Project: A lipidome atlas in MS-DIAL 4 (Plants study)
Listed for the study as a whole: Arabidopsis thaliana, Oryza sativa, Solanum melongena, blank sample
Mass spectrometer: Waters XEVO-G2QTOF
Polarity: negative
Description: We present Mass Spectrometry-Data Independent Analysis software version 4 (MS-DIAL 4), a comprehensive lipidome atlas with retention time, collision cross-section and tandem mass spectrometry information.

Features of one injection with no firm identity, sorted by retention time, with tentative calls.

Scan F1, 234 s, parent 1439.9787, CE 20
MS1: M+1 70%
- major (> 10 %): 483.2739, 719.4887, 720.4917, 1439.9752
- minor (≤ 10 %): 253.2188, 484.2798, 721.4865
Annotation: Ion formula probably C76H145O20P2-. This ion alone may not settle the call. Much of the strong signal is not assigned to this ion.

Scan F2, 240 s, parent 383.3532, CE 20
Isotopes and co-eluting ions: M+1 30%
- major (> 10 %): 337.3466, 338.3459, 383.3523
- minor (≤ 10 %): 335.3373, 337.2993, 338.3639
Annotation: The ion is C24H47O3-. Likely class: Fatty Acyls. A better scan would help confirm this.
Peaks:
337.3466: C23H45O-

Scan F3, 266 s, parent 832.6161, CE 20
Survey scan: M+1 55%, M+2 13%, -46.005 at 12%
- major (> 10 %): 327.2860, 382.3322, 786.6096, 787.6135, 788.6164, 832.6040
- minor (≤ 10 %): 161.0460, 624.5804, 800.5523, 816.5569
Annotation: The ion is C45H86NO12-. A better scan would help confirm this.
Peaks:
161.0460: C6H9O5-
382.3322: C23H44NO3-
786.6096: C44H84NO10-

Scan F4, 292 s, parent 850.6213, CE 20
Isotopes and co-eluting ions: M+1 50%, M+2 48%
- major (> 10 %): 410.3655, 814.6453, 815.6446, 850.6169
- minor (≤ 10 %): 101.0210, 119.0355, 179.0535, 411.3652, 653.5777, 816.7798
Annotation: Ion formula probably C46H89ClNO10-.
Peaks:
119.0355: C4H7O4-
410.3655: C25H48NO3-
653.5777: C45H78Cl-
850.6169: precursor

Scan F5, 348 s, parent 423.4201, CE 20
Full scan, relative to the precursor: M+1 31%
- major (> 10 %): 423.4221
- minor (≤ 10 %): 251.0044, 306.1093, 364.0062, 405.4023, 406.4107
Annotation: Ion formula probably C28H55O2-.

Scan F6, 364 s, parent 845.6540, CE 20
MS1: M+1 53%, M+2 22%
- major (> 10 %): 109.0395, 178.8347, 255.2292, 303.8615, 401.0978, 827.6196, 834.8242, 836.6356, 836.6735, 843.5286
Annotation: Ion formula probably C51H89O9-. A better scan would help confirm this. Much of the strong signal is not assigned to this ion.

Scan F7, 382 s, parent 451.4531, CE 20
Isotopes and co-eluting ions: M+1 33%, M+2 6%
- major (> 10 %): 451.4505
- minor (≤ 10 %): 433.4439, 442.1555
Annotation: Ion formula probably C30H59O2-. A better scan would help confirm this.

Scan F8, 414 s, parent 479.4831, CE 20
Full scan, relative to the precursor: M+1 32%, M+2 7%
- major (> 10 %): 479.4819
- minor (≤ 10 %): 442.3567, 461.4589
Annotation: Ion formula probably C32H63O2-. A better scan would help confirm this.
